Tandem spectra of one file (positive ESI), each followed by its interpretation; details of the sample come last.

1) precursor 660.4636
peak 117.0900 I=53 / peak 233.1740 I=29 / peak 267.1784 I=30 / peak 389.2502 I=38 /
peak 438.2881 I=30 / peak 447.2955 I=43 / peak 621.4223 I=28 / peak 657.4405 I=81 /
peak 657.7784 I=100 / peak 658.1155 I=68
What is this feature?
Small ions: 117.0900 C6H13O2+. tR 596 s.

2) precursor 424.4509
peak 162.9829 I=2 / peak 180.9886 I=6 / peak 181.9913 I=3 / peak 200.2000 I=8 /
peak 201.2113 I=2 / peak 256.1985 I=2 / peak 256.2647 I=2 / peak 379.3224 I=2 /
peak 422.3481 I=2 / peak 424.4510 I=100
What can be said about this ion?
Ion formula probably C28H58NO+. tR 595 s.

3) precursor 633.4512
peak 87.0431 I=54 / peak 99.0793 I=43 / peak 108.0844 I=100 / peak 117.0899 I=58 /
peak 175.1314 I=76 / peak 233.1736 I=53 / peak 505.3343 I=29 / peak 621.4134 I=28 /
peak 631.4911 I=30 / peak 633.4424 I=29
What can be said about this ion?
Small ions: 117.0899 C6H13O2+, 87.0431 C4H7O2+. tR 586 s.

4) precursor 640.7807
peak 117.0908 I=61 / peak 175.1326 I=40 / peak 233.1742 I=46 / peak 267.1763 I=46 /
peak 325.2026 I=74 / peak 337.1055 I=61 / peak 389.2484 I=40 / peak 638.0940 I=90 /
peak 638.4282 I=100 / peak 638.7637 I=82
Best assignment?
Small ions: 117.0908 C6H13O2+. tR 582 s.

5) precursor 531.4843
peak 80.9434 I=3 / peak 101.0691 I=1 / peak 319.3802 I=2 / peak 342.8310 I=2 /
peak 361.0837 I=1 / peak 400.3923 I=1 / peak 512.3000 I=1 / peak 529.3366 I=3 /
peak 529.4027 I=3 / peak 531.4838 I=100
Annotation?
Ion formula probably C32H64N2NaO2+. This ion alone may not settle the call. tR 581 s.

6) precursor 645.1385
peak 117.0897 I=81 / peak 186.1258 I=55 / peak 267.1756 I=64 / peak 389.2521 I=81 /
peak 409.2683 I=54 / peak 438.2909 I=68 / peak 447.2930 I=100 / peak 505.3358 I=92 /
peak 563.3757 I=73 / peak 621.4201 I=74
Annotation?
No annotation. tR 588 s.

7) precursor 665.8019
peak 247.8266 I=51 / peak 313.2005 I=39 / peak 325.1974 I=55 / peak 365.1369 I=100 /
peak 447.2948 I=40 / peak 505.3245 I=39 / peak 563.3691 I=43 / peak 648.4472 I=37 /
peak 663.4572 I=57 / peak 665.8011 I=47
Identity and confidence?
Reads as inorganic or metal-containing ion. This scan alone may not settle the call. (p = 0.78). tR 594 s.

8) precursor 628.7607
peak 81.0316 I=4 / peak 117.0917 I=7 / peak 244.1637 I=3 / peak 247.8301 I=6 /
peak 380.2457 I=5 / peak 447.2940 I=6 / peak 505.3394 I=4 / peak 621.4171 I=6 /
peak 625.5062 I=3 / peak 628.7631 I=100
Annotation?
Reads as inorganic or metal-containing ion. This scan alone may not settle the call. (p = 0.78). tR 569 s.

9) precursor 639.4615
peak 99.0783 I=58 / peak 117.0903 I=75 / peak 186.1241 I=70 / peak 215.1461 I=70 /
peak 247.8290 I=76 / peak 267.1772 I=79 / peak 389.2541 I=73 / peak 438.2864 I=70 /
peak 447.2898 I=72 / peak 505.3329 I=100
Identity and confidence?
Small ions: 117.0903 C6H13O2+. tR 587 s.

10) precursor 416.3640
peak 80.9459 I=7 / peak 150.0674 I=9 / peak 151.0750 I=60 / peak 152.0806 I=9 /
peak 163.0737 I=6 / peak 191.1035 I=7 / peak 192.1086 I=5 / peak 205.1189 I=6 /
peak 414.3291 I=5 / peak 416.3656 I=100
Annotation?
Small ions: 151.0750 C9H11O2+. tR 564 s.

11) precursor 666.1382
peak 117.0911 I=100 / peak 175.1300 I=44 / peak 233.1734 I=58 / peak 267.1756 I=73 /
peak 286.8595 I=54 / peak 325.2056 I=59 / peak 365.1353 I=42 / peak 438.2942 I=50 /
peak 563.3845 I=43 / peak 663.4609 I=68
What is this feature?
Reads as inorganic or metal-containing ion. This scan alone may not settle the call. (p = 0.74). tR 595 s.

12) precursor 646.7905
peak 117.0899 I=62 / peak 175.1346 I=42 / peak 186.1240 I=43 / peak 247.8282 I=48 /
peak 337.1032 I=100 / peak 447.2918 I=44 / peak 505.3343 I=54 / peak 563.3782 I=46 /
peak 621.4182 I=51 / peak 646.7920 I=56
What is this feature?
Small ions: 117.0899 C6H13O2+. tR 584 s.

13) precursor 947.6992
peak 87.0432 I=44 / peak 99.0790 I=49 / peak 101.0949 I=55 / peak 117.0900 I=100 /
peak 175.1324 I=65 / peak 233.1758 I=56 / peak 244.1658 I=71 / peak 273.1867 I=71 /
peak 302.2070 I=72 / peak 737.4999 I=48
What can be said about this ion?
Small ions: 117.0900 C6H13O2+, 87.0432 C4H7O2+. tR 590 s.

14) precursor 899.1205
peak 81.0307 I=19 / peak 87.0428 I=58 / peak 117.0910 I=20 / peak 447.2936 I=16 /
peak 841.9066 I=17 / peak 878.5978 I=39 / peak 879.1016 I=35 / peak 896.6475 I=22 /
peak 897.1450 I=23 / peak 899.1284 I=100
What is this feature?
Unassigned. tR 569 s.

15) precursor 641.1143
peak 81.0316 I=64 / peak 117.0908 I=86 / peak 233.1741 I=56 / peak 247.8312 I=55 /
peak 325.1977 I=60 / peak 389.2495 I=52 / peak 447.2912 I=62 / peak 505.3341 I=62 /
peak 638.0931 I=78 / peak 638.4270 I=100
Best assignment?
Ion formula probably C30H25O16+. This scan alone may not settle the call. Much of the strong signal is not assigned to this ion. tR 584 s.

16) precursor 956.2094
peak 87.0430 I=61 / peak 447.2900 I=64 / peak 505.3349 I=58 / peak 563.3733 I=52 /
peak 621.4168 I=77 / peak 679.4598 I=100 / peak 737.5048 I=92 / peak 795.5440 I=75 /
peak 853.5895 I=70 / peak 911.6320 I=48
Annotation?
Small ions: 87.0430 C4H7O2+. tR 590 s.

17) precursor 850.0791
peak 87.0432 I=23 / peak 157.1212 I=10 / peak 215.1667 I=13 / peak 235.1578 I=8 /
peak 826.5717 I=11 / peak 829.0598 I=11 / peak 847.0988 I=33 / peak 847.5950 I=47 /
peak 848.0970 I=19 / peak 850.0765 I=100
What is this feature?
Small ions: 157.1212 C9H17O2+, 87.0432 C4H7O2+. tR 590 s.

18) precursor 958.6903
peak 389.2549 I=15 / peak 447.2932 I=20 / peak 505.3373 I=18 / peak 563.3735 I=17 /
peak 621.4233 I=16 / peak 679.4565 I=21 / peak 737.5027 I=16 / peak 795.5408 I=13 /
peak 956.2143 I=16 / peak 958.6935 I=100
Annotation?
Unknown. tR 583 s.

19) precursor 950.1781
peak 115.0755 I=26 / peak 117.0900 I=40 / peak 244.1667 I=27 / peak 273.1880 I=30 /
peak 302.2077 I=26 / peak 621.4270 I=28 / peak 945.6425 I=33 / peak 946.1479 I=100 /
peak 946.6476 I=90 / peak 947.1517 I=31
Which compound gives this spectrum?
Small ions: 117.0900 C6H13O2+. tR 585 s.

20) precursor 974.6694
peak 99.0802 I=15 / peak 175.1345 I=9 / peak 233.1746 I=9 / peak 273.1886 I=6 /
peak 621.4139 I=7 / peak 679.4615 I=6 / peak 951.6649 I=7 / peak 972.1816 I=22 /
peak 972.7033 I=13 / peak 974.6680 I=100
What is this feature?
Small ions: 99.0802 C6H11O+. tR 597 s.

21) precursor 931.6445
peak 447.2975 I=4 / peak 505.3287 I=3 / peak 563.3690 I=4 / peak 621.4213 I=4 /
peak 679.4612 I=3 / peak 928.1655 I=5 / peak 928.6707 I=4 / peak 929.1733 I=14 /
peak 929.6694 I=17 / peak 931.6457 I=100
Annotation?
Unassigned. tR 567 s.

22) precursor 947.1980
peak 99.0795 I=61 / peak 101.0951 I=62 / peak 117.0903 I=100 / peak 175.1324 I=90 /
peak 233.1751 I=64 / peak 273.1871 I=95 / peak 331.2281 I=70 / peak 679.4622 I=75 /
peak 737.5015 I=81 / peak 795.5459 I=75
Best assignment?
Small ions: 117.0903 C6H13O2+, 101.0951 C6H13O+, 99.0795 C6H11O+. tR 591 s.

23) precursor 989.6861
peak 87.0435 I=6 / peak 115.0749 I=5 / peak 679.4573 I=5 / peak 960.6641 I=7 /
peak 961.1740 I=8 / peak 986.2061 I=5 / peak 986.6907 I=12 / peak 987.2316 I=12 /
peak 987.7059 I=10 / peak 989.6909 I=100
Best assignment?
Small ions: 115.0749 C6H11O2+, 87.0435 C4H7O2+. tR 594 s.

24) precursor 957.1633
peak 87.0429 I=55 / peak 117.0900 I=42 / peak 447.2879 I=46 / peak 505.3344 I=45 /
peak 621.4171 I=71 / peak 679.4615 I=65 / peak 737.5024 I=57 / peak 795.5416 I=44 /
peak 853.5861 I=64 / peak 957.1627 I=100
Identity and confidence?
Small ions: 117.0900 C6H13O2+, 87.0429 C4H7O2+. tR 593 s.

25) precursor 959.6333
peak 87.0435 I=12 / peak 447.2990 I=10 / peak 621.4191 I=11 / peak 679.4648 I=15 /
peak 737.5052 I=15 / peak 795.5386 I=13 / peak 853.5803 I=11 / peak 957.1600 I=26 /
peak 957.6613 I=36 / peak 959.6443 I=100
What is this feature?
Small ions: 87.0435 C4H7O2+. tR 594 s.

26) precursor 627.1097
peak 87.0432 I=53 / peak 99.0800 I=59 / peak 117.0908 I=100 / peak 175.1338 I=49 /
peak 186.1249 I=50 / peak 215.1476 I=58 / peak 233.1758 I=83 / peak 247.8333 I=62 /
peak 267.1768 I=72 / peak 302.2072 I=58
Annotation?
Small ions: 117.0908 C6H13O2+, 99.0800 C6H11O+, 87.0432 C4H7O2+. tR 569 s.

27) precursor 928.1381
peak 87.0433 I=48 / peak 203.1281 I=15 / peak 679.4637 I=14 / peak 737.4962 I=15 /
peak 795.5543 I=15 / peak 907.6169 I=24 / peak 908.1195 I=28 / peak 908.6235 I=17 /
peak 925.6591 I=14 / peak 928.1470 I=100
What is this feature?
Small ions: 87.0433 C4H7O2+. tR 582 s.

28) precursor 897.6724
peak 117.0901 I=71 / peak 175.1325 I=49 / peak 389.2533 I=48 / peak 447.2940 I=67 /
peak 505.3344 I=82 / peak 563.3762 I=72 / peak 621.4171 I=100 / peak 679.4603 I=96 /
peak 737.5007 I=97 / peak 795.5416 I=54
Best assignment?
Small ions: 117.0901 C6H13O2+. tR 563 s.

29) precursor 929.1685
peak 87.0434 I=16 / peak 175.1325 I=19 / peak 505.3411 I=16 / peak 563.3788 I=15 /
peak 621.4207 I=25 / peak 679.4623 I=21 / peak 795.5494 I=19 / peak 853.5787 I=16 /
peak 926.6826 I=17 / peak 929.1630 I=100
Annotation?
Small ions: 87.0434 C4H7O2+. tR 569 s.

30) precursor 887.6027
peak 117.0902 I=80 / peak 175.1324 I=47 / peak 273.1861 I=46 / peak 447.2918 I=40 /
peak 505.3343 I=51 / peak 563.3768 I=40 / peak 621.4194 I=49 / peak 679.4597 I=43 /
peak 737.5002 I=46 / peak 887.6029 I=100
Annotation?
Small ions: 117.0902 C6H13O2+. tR 564 s.

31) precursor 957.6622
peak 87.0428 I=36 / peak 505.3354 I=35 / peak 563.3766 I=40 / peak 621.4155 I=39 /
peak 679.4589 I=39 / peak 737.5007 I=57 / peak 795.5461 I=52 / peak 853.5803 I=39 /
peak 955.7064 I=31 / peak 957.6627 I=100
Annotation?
Not annotated. tR 592 s.

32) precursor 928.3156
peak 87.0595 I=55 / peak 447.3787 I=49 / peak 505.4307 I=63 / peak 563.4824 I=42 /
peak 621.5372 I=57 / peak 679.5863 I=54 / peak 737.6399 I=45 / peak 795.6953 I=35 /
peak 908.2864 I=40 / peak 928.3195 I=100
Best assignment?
Unassigned. tR 580 s.

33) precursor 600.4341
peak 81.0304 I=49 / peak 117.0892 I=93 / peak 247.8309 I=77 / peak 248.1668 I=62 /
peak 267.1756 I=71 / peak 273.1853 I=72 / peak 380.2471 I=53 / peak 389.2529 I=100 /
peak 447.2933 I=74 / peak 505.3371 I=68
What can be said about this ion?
Unknown. tR 564 s.

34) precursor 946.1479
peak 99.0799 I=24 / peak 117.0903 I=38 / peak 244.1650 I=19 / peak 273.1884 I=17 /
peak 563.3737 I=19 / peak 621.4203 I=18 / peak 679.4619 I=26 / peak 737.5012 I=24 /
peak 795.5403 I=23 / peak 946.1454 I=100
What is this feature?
Small ions: 117.0903 C6H13O2+, 99.0799 C6H11O+. tR 586 s.

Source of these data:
Organism: Homo sapiens
Acquired on: maXis
Preparation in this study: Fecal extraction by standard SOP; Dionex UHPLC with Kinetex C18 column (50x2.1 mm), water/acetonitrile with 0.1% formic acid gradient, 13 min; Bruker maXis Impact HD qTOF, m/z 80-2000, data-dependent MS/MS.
Sample: material: feces
Title: Danone fermentation study
Keywords: fecal, fermentation, fermented foods
Accession: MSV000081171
